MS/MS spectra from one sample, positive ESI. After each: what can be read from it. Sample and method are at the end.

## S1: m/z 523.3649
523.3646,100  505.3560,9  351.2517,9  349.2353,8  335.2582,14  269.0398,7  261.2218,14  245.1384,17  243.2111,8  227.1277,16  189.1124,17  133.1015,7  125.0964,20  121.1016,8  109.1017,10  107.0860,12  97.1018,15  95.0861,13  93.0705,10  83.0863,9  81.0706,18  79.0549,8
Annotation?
Ion formula probably C30H51O7+. Retention 9.6 min.
Peaks:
m/z 79.0549 C6H7+
m/z 81.0706 C6H9+
m/z 83.0863 C6H11+
m/z 93.0705 C7H9+
m/z 95.0861 C7H11+
m/z 97.1018 C7H13+
m/z 107.0860 C8H11+
m/z 109.1017 C8H13+
m/z 121.1016 C9H13+
m/z 125.0964 C8H13O+
m/z 133.1015 C10H13+
m/z 189.1124 C9H17O4+
m/z 227.1277 C12H19O4+
m/z 243.2111 C18H27+
m/z 245.1384 C12H21O5+
m/z 261.2218 C18H29O+
m/z 335.2582 C21H35O3+
m/z 505.3560 C30H49O6+ (H2O lost)
m/z 523.3646 C30H51O7+ precursor

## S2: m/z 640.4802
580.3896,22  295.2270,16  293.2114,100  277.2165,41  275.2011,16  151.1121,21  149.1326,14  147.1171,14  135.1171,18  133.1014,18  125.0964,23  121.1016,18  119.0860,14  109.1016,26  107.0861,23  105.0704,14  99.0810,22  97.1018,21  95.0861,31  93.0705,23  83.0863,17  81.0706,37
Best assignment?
C36H66NO8+; most likely C36H62O8 as [M+NH4]+. No structure assigned. (p = 0.73). Retention 10.0 min.
Peaks:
m/z 81.0706 C6H9+
m/z 83.0863 C6H11+
m/z 93.0705 C7H9+
m/z 95.0861 C7H11+
m/z 97.1018 C7H13+
m/z 99.0810 C6H11O+
m/z 105.0704 C8H9+
m/z 107.0861 C8H11+
m/z 109.1016 C8H13+
m/z 119.0860 C9H11+
m/z 121.1016 C9H13+
m/z 125.0964 C8H13O+
m/z 133.1014 C10H13+
m/z 135.1171 C10H15+
m/z 147.1171 C11H15+
m/z 149.1326 C11H17+
m/z 151.1121 C10H15O+
m/z 275.2011 C18H27O2+
m/z 277.2165 C18H29O2+
m/z 293.2114 C18H29O3+
m/z 295.2270 C18H31O3+

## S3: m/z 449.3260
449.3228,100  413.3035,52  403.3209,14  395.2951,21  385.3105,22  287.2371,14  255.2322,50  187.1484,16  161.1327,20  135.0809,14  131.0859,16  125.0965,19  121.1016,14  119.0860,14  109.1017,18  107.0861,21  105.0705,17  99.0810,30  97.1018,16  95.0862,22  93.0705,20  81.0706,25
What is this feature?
Mass differences fit CH2O2 to 403.3209, 3 H2O to 395.2951, CH2O2 + H2O to 385.3105. Small ions: 161.1327 C12H17+, 135.0809 C9H11O+, 131.0859 C10H11+, 125.0965 C8H13O+, 121.1016 C9H13+, 119.0860 C9H11+, 109.1017 C8H13+, 107.0861 C8H11+, 105.0705 C8H9+, 99.0810 C6H11O+, 97.1018 C7H13+, 95.0862 C7H11+, 93.0705 C7H9+, 81.0706 C6H9+. Retention 10.1 min.

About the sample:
Source: Mus musculus
MS platform: Q Exactive
Study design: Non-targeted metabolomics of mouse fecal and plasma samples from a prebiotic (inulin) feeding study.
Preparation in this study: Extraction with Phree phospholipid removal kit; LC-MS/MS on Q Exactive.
Treatment: inulin prebiotic
Extract: Phree phospholipid removal kit
Title: Plasma and Fecal Samples
Keywords: metabolomics, plasma
